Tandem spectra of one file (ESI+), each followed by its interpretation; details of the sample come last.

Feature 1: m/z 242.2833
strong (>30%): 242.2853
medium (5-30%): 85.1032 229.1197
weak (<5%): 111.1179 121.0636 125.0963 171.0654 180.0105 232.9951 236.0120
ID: Ion formula probably C16H36N+. Elutes at 5.9 min.

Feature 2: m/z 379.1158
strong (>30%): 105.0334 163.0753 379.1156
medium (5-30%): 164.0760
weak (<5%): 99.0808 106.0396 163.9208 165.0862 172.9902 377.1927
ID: Ion formula probably C20H20NaO6+. This scan alone may not settle the call. Elutes at 5.9 min.
Peaks:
105.0334 C7H5O+
163.0753 C10H11O2+
379.1156 C20H20NaO6+ precursor

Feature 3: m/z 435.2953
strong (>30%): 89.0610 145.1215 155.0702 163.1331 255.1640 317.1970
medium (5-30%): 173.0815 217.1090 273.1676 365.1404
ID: [M+H]+ of C22H42O8; a weak lead is Bis[2-(2-butoxyethoxy)ethyl] hexandioate, CCCCOCCOCCOC(=O)CCCCC(=O)OCCOCCOCCCC or something close to it. This scan alone may not settle the call. Elutes at 5.9 min.
Peaks:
145.1215 C8H17O2+
155.0702 C8H11O3+
163.1331 C8H19O3+
173.0815 C8H13O4+
317.1970 C16H29O6+ (loss of C6H14O2)
Candidates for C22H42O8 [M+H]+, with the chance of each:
Bis[2-(2-butoxyethoxy)ethyl] hexandioate, CCCCOCCOCCOC(=O)CCCCC(=O)OCCOCCOCCCC (29%)
CCCCCCCCCCCC(=O)OCC(O)C1OCC(OCCO)C1OCCO (10%)
CCCCOCCOCCOC(=O)CCCC(CCOCCOCCCC)C(=O)O (5%)
bis[2-(2-butoxyethoxy)ethyl] 2-methylpentanedioate, CCCCOCCOCCOC(=O)CCC(C)C(=O)OCCOCCOCCCC (3%)
bis[2-(2-butoxyethoxy)ethyl] 2,3-dimethylbutanedioate, CCCCOCCOCCOC(=O)C(C)C(C)C(=O)OCCOCCOCCCC (3%)
other (50%)

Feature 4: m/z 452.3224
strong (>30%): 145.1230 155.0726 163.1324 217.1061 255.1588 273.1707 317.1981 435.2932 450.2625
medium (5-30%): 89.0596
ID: Ion formula probably C22H46NO8+. Elutes at 5.9 min.

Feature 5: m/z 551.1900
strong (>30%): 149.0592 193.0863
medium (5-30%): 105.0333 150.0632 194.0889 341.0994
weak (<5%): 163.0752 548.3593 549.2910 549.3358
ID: C30H31O10+; most likely C30H30O10 as [M+H]+. No structure assigned. This scan alone may not settle the call. Elutes at 5.9 min.
Peaks:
105.0333 C7H5O+
149.0592 C9H9O2+
163.0752 C10H11O2+
193.0863 C11H13O3+
Candidates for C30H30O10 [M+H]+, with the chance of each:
O=C(OCCOCCOC(=O)c1ccccc1C(=O)OCCOCCOC(=O)c1ccccc1)c1ccccc1 (in silico) (14%)
other (86%)

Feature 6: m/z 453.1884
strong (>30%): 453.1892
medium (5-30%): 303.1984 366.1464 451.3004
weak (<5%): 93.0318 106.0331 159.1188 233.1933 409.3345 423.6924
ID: Ion formula probably C24H30NaO7+. Elutes at 5.9 min.

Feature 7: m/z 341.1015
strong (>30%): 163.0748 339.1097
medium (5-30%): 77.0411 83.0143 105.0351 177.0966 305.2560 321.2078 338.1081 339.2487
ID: Ion formula probably C19H17O6+. Elutes at 5.9 min.
Peaks:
163.0748 C10H11O2+ (loss of C9H6O4)

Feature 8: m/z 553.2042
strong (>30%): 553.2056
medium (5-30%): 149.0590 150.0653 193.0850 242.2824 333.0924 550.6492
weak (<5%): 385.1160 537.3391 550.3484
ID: Ion formula probably C28H34NaO10+. Elutes at 5.9 min.
Peaks:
149.0590 C9H9O2+
193.0850 C11H13O3+
333.0924 C15H18NaO7+
553.2056 C28H34NaO10+ precursor
Candidates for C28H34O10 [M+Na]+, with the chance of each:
bis[2-(2-benzoyloxyethoxy)ethyl] hexanedioate, O=C(CCCCC(=O)OCCOCCOC(=O)c1ccccc1)OCCOCCOC(=O)c1ccccc1 (38%)
other (62%)

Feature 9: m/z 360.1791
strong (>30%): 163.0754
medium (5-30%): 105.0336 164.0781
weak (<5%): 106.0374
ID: Tentatively Di(propylene glycol) dibenzoate, CC(COCC(C)OC(=O)c1ccccc1)OC(=O)c1ccccc1 (C20H22O5, [M+NH4]+). Class: Benzene and substituted derivatives. Elutes at 6.0 min.
Peaks:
105.0336 C7H5O+
163.0754 C10H11O2+ (loss of C10H15NO3)
Candidates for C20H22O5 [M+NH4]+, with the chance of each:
Di(propylene glycol) dibenzoate, CC(COCC(C)OC(=O)c1ccccc1)OC(=O)c1ccccc1 (51%)
2-(2-benzoyloxypropoxy)propyl benzoate, CC(COC(=O)c1ccccc1)OCC(C)OC(=O)c1ccccc1 (14%)
2-(1-benzoyloxypropan-2-yloxy)propyl benzoate, CC(COC(=O)c1ccccc1)OC(C)COC(=O)c1ccccc1 (6%)
3-(3-benzoyloxypropoxy)propyl benzoate, O=C(OCCCOCCCOC(=O)c1ccccc1)c1ccccc1 (4%)
other (25%)

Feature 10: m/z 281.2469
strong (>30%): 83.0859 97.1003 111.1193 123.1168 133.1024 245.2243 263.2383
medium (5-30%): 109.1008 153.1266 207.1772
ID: The ion is C18H33O2+. This scan alone may not settle the call. Elutes at 6.0 min.

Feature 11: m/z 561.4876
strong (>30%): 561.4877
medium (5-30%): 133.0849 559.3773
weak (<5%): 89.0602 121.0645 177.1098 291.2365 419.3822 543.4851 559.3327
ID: Ion formula probably C36H65O4+. Elutes at 6.0 min.

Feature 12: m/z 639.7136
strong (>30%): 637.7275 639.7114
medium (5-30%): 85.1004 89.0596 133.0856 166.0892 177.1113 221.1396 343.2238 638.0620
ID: Small ions: 89.0596 C4H9O2+, 85.1004 C6H13+. Elutes at 6.0 min.

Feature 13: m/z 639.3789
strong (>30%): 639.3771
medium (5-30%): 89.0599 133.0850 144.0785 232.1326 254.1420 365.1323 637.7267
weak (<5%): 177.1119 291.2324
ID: Small ions: 89.0599 C4H9O2+. Elutes at 6.1 min.

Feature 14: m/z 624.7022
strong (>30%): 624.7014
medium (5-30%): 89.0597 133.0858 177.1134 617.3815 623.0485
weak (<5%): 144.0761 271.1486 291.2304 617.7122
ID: Small ions: 144.0761 C5H10N3O2+, 89.0597 C4H9O2+. Elutes at 6.1 min.

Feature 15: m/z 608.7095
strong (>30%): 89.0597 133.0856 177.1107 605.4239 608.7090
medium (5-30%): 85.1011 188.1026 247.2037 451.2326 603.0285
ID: Small ions: 89.0597 C4H9O2+, 85.1011 C6H13+. Elutes at 6.1 min.

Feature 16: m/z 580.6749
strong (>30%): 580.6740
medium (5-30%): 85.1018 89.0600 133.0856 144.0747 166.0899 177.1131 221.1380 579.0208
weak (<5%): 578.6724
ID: Small ions: 89.0600 C4H9O2+, 85.1018 C6H13+. Elutes at 6.1 min.

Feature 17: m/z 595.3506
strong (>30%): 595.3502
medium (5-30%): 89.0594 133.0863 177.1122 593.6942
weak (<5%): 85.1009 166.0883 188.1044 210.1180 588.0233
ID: Small ions: 133.0863 C6H13O3+, 89.0594 C4H9O2+, 85.1009 C6H13+. Elutes at 6.1 min.

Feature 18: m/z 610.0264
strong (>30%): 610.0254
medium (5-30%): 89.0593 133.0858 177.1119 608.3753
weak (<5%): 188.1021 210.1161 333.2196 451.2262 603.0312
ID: Small ions: 89.0593 C4H9O2+. Elutes at 6.1 min.

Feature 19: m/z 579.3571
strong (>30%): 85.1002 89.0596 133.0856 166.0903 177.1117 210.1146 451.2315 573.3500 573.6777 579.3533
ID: Small ions: 89.0596 C4H9O2+, 85.1002 C6H13+. Elutes at 6.1 min.

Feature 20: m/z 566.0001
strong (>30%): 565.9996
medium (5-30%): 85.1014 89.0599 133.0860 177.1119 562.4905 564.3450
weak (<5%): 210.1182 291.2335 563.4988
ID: Small ions: 133.0860 C6H13O3+, 89.0599 C4H9O2+, 85.1014 C6H13+. Elutes at 6.1 min.

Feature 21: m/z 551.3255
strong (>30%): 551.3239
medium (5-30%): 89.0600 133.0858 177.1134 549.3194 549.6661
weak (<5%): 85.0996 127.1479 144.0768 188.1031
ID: Small ions: 127.1479 C9H19+, 89.0600 C4H9O2+. Elutes at 6.1 min.

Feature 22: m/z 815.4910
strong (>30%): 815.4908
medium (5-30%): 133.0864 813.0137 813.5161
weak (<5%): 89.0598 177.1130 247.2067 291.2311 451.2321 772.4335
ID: Small ions: 133.0864 C6H13O3+, 89.0598 C4H9O2+. Elutes at 6.1 min.

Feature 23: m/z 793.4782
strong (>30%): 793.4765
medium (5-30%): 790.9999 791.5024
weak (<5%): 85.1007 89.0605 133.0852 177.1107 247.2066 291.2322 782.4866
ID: Small ions: 89.0605 C4H9O2+, 85.1007 C6H13+. Elutes at 6.1 min.

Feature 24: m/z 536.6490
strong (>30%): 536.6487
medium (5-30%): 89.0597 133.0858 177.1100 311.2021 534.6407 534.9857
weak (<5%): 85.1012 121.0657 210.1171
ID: Small ions: 89.0597 C4H9O2+, 85.1012 C6H13+. Elutes at 6.1 min.

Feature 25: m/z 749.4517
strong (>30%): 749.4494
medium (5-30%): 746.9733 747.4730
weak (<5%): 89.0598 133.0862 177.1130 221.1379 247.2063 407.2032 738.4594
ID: Small ions: 133.0862 C6H13O3+, 89.0598 C4H9O2+. Elutes at 6.1 min.

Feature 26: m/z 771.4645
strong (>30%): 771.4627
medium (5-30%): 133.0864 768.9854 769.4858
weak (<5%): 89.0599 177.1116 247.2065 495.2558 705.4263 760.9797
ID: Small ions: 133.0864 C6H13O3+, 89.0599 C4H9O2+. Elutes at 6.1 min.

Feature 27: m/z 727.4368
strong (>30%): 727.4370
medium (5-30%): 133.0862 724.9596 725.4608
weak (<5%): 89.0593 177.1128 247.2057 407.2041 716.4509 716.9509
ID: Small ions: 133.0862 C6H13O3+, 89.0593 C4H9O2+. Elutes at 6.1 min.

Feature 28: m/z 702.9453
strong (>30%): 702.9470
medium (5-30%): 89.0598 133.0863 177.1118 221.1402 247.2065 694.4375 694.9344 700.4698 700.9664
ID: Small ions: 133.0863 C6H13O3+, 89.0598 C4H9O2+. Elutes at 6.1 min.

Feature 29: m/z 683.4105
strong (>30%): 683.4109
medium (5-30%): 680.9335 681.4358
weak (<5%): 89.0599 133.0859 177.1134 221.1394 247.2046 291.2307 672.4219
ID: Small ions: 133.0859 C6H13O3+, 89.0599 C4H9O2+. Elutes at 6.2 min.

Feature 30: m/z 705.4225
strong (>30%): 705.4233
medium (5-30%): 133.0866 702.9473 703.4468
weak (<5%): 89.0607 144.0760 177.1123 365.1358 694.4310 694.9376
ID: Small ions: 144.0760 C5H10N3O2+, 133.0866 C6H13O3+. Elutes at 6.2 min.

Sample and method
Species: Homo sapiens
Instrument: maXis
Material: feces
Title: Danone fermentation study
Tags: fecal, fermentation, fermented foods
